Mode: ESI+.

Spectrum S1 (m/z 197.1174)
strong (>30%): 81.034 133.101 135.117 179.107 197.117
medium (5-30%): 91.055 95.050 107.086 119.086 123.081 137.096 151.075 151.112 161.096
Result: Precursor loses H2O to 179.107, 2 H2O to 161.096, C2H4O2 to 137.096, CH2O2 + H2O to 133.101. [M+H]+ of C11H16O3, probably Loliolide, CC1(C)CC(O)CC2(C)OC(=O)C=C12. Estimated probability 0.81. Elutes at 303 s.
Ranked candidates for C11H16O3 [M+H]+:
  0.81 Loliolide, CC1(C)CC(O)CC2(C)OC(=O)C=C12
  0.19 not listed

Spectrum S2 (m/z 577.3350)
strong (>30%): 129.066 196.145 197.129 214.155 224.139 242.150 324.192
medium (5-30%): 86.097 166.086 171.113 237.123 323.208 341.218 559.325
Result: Precursor loses H2O to 559.325. Tentatively CCC(C)C(NC(=O)C(N)CCC(N)=O)C(=O)NCC(=O)NC(CC(C)C)C(=O)NC(Cc1ccccc1)C(=O)O or a related isomer (C28H44N6O7, [M+H]+). Class: Polypeptides. Estimated probability 0.51. Elutes at 303 s.
Ranked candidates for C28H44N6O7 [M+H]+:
  0.16 CCC(C)C(NC(=O)C(N)CCC(N)=O)C(=O)NCC(=O)NC(CC(C)C)C(=O)NC(Cc1ccccc1)C(=O)O
  0.05 CCC(C)C(NC(=O)CNC(=O)C(NC(=O)C(N)CCC(N)=O)C(C)CC)C(=O)NC(Cc1ccccc1)C(=O)O (in silico)
  0.79 not listed

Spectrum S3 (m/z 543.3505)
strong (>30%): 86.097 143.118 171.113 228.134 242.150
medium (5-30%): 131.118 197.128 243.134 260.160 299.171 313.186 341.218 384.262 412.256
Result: Main product ions: 412.256 C19H34N5O5+, 242.150 C11H20N3O3+, 228.134 C10H18N3O3+, 171.113 C8H15N2O2+, 143.118 C7H15N2O+, 86.097 C5H12N+. Likely formula C25H46N6O7 ([M+H]+, ion C25H47N6O7+). Estimated probability 0.74. Elutes at 303 s.

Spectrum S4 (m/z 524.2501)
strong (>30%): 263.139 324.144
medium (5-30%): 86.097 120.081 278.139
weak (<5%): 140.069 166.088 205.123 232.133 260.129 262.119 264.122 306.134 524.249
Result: Likely formula C27H33N5O6 ([M+H]+, ion C27H34N5O6+). Estimated probability 0.83. Elutes at 307 s.

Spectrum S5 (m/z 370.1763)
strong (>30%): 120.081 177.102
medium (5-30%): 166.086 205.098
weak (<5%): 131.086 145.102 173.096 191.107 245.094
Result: Tentatively Gly-Phe-Phe, NCC(=O)NC(Cc1ccccc1)C(=O)NC(Cc1ccccc1)C(=O)O or a related isomer (C20H23N3O4, [M+H]+). Class: Carboxylic acids and derivatives. Estimated probability 0.63. Elutes at 308 s.
Ranked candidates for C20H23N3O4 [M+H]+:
  0.63 Gly-Phe-Phe, NCC(=O)NC(Cc1ccccc1)C(=O)NC(Cc1ccccc1)C(=O)O
  0.05 Phe-Gly-Phe, NC(Cc1ccccc1)C(=O)NCC(=O)NC(Cc1ccccc1)C(=O)O
  0.32 not listed

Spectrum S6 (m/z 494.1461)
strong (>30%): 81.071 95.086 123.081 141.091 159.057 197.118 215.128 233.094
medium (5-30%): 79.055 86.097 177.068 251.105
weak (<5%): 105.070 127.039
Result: Low-mass fragments fit 141.091 C8H13O2+, 123.081 C8H11O+, 95.086 C7H11+, 86.097 C5H12N+, 79.055 C6H7+. Elutes at 309 s.

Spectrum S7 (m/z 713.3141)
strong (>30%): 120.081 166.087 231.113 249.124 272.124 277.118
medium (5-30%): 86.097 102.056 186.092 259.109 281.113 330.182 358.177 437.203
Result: Low-mass fragments fit 166.087 C9H12NO2+, 120.081 C8H10N+. Often a marker: 120.081 (phenylalanine immonium); isomers are possible. Elutes at 309 s.

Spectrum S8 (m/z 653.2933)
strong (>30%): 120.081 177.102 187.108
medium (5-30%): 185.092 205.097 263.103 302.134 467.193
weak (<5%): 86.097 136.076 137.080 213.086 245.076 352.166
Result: Low-mass fragments fit 120.081 C8H10N+. Often a marker: 120.081 (phenylalanine immonium); isomers are possible. Elutes at 310 s.

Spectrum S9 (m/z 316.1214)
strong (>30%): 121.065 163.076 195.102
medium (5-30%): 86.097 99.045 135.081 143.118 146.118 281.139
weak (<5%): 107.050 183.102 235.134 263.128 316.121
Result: Likely formula C14H21NO5S ([M+H]+, ion C14H22NO5S+). Estimated probability 0.78. Elutes at 310 s.

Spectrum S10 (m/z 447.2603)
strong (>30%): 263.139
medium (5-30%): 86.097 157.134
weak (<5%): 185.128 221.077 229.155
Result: Low-mass fragments fit 157.134 C8H17N2O+, 86.097 C5H12N+. Candidate ion formulas, none certain: C23H35N4O5+ (84% of fragment height). Elutes at 314 s.

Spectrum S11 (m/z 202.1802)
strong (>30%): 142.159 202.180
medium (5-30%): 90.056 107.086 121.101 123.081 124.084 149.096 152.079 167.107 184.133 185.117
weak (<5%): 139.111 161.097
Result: Precursor loses C2H4O2 to 142.159. Likely formula C11H23NO2 ([M+H]+, ion C11H24NO2+). Elutes at 314 s.

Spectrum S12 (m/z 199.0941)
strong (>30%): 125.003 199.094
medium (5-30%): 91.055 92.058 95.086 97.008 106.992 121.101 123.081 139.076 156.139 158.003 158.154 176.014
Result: No confident match or formula. Elutes at 314 s.

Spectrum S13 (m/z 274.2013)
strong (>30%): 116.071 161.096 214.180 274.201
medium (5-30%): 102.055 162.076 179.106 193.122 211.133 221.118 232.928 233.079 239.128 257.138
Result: Precursor loses C2H4O2 to 214.180. Likely formula C14H27NO4 ([M+H]+, ion C14H28NO4+). Estimated probability 0.90. Elutes at 315 s.
Ranked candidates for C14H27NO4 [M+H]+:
  0.20 CCCCCC(CC)NC(C(=O)O)C(C)OC(C)=O
  0.08 3-[2-carboxyethyl(octyl)amino]propanoic acid, CCCCCCCCN(CCC(=O)O)CCC(=O)O
  0.06 CCCCCC(CC)NC(CCCC(=O)O)C(=O)O
  0.04 3-[2-carboxyethyl(2-ethylhexyl)amino]propanoic acid, CCCCC(CC)CN(CCC(=O)O)CCC(=O)O
  0.62 not listed

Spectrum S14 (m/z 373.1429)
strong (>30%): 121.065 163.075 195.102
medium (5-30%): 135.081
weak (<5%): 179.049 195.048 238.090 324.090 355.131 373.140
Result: Assigned ions: 195.102 C11H15O3+, 163.075 C10H11O2+, 135.081 C9H11O+, 121.065 C8H9O+. Best ion formula, uncertain: C16H25N2O6S+. Estimated probability 0.65. Elutes at 316 s.

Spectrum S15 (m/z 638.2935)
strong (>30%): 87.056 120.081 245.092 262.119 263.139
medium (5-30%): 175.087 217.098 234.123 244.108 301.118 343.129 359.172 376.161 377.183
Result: Low-mass fragments fit 120.081 C8H10N+, 87.056 C3H7N2O+. Often a marker: 120.081 (phenylalanine immonium); isomers are possible. Elutes at 316 s.

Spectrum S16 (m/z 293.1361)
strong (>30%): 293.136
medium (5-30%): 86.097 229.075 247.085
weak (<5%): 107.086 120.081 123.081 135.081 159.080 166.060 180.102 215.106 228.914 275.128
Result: Low-mass fragments fit 135.081 C9H11O+, 123.081 C8H11O+, 120.081 C8H10N+, 107.086 C8H11+, 86.097 C5H12N+. Often a marker: 120.081 (phenylalanine immonium), 86.097 (leucine or isoleucine immonium); isomers are possible. Elutes at 317 s.

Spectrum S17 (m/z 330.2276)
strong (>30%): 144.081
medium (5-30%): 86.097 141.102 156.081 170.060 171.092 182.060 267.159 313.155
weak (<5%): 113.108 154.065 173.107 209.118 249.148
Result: Best ion formula, uncertain: C17H32NO5+. Estimated probability 0.87. Elutes at 317 s.
Ranked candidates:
  0.30 Arteether, CCOC1OC2OC3(C)CCC4C(C)CCC(C1C)C24OO3 as [M+NH4]+
  0.09 2-[(10-methoxy-10-oxodecanoyl)amino]-4-methylpentanoic acid, COC(=O)CCCCCCCCC(=O)NC(CC(C)C)C(=O)O as [M+H]+
  0.61 not listed

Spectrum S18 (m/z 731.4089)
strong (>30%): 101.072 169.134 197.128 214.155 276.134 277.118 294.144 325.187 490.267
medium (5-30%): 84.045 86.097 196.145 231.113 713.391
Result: Fragments: 490.267 C24H36N5O6+, 276.134 C14H18N3O3+, 169.134 C9H17N2O+. Best ion formula, uncertain: C35H55N8O9+. Estimated probability 0.60. Elutes at 319 s.

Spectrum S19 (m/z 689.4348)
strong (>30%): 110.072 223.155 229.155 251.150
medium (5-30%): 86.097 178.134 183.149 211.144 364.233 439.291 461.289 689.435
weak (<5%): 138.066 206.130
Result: Tentatively CC(C)CC(N)C(=O)NC(Cc1cnc[nH]1)C(=O)NC(CC(C)C)C(=O)N1CCCC1C(=O)NC(CC(C)C)C(=O)N1CCCC1C(=O)O or a related isomer (C34H56N8O7, [M+H]+). Class: Polypeptides. Estimated probability 0.52. Elutes at 320 s.
Ranked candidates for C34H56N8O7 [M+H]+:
  0.37 CC(C)CC(N)C(=O)NC(Cc1cnc[nH]1)C(=O)NC(CC(C)C)C(=O)N1CCCC1C(=O)NC(CC(C)C)C(=O)N1CCCC1C(=O)O
  0.63 not listed

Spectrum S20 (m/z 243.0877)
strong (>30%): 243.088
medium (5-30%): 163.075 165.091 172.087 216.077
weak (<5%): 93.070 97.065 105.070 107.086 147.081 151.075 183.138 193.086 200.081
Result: Precursor loses HCN to 216.077, HNCO to 200.081. [M+H]+ of C12H10N4O2; probably lumichrome, Cc1cc2nc3[nH]c(=O)[nH]c(=O)c3nc2cc1C or a near isomer. Estimated probability 0.84. Elutes at 320 s.

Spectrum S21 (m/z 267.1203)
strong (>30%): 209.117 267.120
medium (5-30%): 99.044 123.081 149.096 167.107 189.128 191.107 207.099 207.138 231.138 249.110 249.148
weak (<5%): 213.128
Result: Precursor loses H2O to 249.110, C2H4O2 to 207.099. Peaks explained: 249.110 C12H18NaO4+, 209.117 C12H17O3+. Likely formula C12H20O5 ([M+Na]+, ion C12H20NaO5+). Estimated probability 0.86. Elutes at 321 s.

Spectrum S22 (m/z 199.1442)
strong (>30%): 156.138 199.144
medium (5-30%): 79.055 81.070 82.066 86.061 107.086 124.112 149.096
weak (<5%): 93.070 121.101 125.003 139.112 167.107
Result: Precursor loses HNCO to 156.138, C2H5NO2 to 124.112. Fragments: 156.138 C9H18NO+, 124.112 C8H14N+, 86.061 C4H8NO+, 82.066 C5H8N+. Likely formula C10H18N2O2 ([M+H]+, ion C10H19N2O2+). Estimated probability 0.80. Elutes at 323 s.

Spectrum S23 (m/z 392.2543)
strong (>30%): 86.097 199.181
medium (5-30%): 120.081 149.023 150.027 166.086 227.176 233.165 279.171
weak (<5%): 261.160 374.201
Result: Tentatively Leu-Leu-Phe, CC(C)CC(N)C(=O)NC(CC(C)C)C(=O)NC(Cc1ccccc1)C(=O)O or a related isomer (C21H33N3O4, [M+H]+). Class: Polypeptides. Estimated probability 0.52. Elutes at 326 s.
Ranked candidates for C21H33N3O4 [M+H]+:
  0.21 Leu-Leu-Phe, CC(C)CC(N)C(=O)NC(CC(C)C)C(=O)NC(Cc1ccccc1)C(=O)O
  0.05 Ile-Leu-Phe, CCC(C)C(N)C(=O)NC(CC(C)C)C(=O)NC(Cc1ccccc1)C(=O)O
  0.05 Leu-Ile-Phe, CCC(C)C(NC(=O)C(N)CC(C)C)C(=O)NC(Cc1ccccc1)C(=O)O
  0.04 Ile-Ile-Phe, CCC(C)C(N)C(=O)NC(C(=O)NC(Cc1ccccc1)C(=O)O)C(C)CC
  0.65 not listed

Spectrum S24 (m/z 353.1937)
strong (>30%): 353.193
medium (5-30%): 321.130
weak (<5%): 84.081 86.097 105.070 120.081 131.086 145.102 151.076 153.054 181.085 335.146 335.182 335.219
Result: Low-mass fragments fit 131.086 C10H11+, 120.081 C8H10N+, 105.070 C8H9+, 86.097 C5H12N+, 84.081 C5H10N+. Often a marker: 120.081 (phenylalanine immonium), 86.097 (leucine or isoleucine immonium), 84.081 (lysine or pipecolate immonium); isomers are possible. Elutes at 327 s.

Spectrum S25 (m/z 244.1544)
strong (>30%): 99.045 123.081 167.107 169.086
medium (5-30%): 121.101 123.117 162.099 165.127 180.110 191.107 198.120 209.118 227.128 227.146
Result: Precursor loses NH3 to 227.128, H2O + NH3 to 209.118. Best ion formula, uncertain: C12H22NO4+. This spectrum alone may not be enough to confirm it. Estimated probability 0.66. Elutes at 329 s.

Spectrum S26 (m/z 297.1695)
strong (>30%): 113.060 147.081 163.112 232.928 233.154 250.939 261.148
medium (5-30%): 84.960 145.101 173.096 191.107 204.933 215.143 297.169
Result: Precursor loses 2 H2O to 261.148, CH2O2 + H2O to 233.154. Best ion formula, uncertain: C16H25O5+. Estimated probability 0.84. Elutes at 330 s.

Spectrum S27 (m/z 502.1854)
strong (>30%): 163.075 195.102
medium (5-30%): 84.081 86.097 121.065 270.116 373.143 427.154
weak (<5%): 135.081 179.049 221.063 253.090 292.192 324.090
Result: Precursor loses C5H7NO3 to 373.143. Low-mass fragments fit 121.065 C8H9O+, 86.097 C5H12N+, 84.081 C5H10N+. Candidate ion formulas, none certain: C21H32N3O9S+ (100% of fragment height). Elutes at 331 s.

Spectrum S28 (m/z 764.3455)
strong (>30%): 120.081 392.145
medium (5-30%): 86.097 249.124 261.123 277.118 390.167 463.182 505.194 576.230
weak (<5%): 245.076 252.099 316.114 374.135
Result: Low-mass fragments fit 120.081 C8H10N+, 86.097 C5H12N+. Often a marker: 120.081 (phenylalanine immonium); isomers are possible. Elutes at 332 s.

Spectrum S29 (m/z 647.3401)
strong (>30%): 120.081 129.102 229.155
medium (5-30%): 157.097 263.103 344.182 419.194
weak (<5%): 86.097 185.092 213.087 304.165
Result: Low-mass fragments fit 157.097 C7H13N2O2+, 129.102 C6H13N2O+, 120.081 C8H10N+. Often a marker: 120.081 (phenylalanine immonium); isomers are possible. Candidate ion formulas, none certain: C31H47N6O9+ (95% of fragment height). Elutes at 338 s.

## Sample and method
Source: Pseudo-nitzschia australis
Acquired on: Q Exactive
Sample metadata: material: cell extract; extract: 20% methanol; method: Q Exactive, positive mode, top5 DDA
Project: Pseudonitzschia Cell Extracts 191228
